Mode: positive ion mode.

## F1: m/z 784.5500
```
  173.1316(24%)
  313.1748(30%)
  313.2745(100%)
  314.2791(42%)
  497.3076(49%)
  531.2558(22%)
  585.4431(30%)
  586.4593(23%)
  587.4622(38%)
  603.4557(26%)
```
No annotation. Eluted at 9.8 min.

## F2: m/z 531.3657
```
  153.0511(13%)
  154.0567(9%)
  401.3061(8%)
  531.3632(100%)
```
Ion formula probably C30H52NaO6+. Confidence 0.80. Eluted at 10.4 min.
Fragment ions: 153.0511: C6H10NaO3+; 401.3061: C26H41O3+; 531.3632: C30H52NaO6+ (precursor)

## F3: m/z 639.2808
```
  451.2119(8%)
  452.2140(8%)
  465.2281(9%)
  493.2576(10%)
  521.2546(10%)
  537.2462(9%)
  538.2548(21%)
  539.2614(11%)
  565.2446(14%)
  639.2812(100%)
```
Tentative formulas, best first: C36H39N4O7+ (96% of fragment height). Eluted at 8.4 min.

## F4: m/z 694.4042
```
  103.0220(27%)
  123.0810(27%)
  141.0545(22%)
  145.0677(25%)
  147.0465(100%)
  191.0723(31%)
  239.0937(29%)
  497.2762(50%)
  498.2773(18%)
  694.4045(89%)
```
Low-mass fragments fit 123.0810 C8H11O+. Eluted at 6.8 min.

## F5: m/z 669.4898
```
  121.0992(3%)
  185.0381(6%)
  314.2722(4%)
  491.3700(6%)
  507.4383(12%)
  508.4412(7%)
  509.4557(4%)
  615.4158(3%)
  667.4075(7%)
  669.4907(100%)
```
The ion is C36H70NaO9+. Another ion of the same compound would help confirm this. Eluted at 7.9 min.

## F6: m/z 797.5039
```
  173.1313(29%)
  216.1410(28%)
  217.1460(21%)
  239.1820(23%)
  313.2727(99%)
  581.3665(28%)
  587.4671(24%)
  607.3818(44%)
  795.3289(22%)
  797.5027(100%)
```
No confident match or formula. Eluted at 9.6 min.

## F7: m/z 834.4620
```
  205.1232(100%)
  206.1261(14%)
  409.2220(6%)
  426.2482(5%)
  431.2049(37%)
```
Ion formula probably C44H68NO14+. Another ion of the same compound would help confirm this. Confidence 0.78. Eluted at 6.4 min.
Fragment ions: 205.1232: C13H17O2+; 409.2220: C22H33O7+; 426.2482: C22H36NO7+; 431.2049: C24H31O7+

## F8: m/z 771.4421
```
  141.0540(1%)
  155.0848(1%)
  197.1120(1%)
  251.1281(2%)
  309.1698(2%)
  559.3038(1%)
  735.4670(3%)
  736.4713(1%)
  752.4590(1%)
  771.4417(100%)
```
Losses from the precursor: HCl to 735.4670. Low-mass fragments fit 155.0848 C12H11+. Eluted at 7.0 min.

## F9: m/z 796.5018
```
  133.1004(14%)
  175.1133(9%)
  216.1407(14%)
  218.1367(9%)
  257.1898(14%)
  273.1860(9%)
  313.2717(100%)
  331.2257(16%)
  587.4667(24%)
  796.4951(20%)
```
Low-mass fragments fit 133.1004 C10H13+. Eluted at 9.6 min.

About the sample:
Sample origin: Cyanobacteria
Mass spectrometer: maXis
Title: Cyanobacteria Plate 32 33 34
Tags: cyanobacterial extracts
MassIVE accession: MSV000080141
